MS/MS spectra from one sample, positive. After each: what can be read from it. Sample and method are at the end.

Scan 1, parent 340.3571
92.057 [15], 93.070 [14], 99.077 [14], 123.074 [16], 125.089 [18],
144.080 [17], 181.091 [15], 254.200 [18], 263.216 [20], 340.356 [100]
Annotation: Ion formula probably C22H46NO+. A better scan would help confirm this. Some main peaks are unassigned, so the spectrum may be mixed. tR 10.9 min.

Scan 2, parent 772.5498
98.986 [4], 184.074 [100], 185.078 [11], 627.530 [5], 629.548 [10] C41H73O4+,
630.551 [6], 632.569 [4], 760.576 [4], 761.586 [4], 772.545 [9] C42H79NO9P+ precursor
Annotation: Probably PC 34:3;O, C42H78NO9P, as [M+H]+. Confidence 0.74. tR 10.4 min.

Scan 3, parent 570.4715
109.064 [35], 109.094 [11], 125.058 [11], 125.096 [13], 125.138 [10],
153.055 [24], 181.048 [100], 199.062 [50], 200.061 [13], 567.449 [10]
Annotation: Ion formula probably C33H64NO6+. tR 12.5 min.

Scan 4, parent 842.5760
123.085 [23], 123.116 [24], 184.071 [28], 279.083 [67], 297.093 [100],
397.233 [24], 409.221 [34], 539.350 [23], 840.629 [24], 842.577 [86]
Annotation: No confident match or formula. tR 12.1 min.

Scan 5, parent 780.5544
146.981 [10], 184.074 [100], 185.076 [15], 321.153 [10] C24H19N+•, 387.291 [8] C25H39O3+,
577.509 [14], 599.499 [13], 641.588 [10] C43H77O3+, 723.498 [20] C41H72O8P+ (loss of C3H7N), 780.550 [18] C44H79NO8P+ precursor
Annotation: Ion C44H79NO8P+, likely [M+H]+ of C44H78NO8P; structure open. Class: Glycerophospholipids. Confidence 0.97. tR 12.4 min.

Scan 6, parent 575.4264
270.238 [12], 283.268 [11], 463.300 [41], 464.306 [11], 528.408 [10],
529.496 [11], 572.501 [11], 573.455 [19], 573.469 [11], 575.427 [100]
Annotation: Ion formula probably C33H60NaO6+. Another ion of the same compound would help confirm this. tR 12.5 min.

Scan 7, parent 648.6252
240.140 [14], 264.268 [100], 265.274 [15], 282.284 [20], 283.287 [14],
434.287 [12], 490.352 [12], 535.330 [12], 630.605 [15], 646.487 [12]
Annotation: Ion formula probably C42H82NO3+. A better scan would help confirm this. tR 11.5 min.

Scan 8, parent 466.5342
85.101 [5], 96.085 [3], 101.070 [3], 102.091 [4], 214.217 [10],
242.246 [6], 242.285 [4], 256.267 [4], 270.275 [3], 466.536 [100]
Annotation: Ion formula probably C32H68N+. tR 11.5 min.

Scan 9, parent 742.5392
184.073 [66], 267.268 [10] C18H35O+, 317.245 [9], 341.309 [8], 601.523 [20] C39H69O4+,
602.528 [8], 603.534 [61] C39H71O4+, 604.537 [22], 605.548 [100] C39H73O4+, 606.557 [15]
Annotation: The ion is C41H77NO8P+. Class: Glycerophospholipids. A better scan would help confirm this. Confidence 0.95. tR 10.7 min.

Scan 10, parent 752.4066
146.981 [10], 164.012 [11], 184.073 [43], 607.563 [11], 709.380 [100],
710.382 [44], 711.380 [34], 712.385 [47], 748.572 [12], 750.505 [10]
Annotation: Unassigned. tR 11.1 min.

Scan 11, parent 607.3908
321.244 [12], 351.259 [15], 383.142 [27] C22H24O4P+, 439.202 [50] C26H32O4P+, 495.266 [100] C30H40O4P+,
496.270 [59], 551.328 [40] C34H48O4P+ (loss of C4H8), 552.332 [17], 553.334 [13], 605.468 [18]
Annotation: Ion formula probably C38H56O4P+. Confidence 0.58. tR 12.3 min.

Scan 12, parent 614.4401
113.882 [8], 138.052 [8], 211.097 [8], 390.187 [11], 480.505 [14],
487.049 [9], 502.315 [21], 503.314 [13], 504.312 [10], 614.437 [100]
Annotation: Unknown. tR 10.9 min.

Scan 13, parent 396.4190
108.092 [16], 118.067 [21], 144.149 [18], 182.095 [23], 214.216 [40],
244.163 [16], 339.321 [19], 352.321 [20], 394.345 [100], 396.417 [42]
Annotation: Ion formula probably C26H54NO+. A better scan would help confirm this. Some main peaks are unassigned, so the spectrum may be mixed. tR 11.5 min.

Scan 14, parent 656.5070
124.082 [7], 179.069 [9], 197.079 [19], 207.064 [17], 208.065 [7],
225.076 [100] C11H13O5+, 226.077 [30], 243.087 [12] C11H15O6+, 264.121 [8], 337.193 [8]
Annotation: Ion C37H70NO8+, likely [M+NH4]+ of C37H66O8; structure open. Class: Carboxylic acids and derivatives. A better scan would help confirm this. Confidence 0.75. tR 12.0 min.

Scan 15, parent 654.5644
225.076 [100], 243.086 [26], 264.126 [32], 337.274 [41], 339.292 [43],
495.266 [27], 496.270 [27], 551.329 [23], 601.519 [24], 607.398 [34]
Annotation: No annotation. tR 12.4 min.

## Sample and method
Study organism: Homo sapiens
Mass spectrometer: maXis
Material: fermented food
Food sample: FF6
Project: CF Sputum vs. Food
Tags: sputum
Accession: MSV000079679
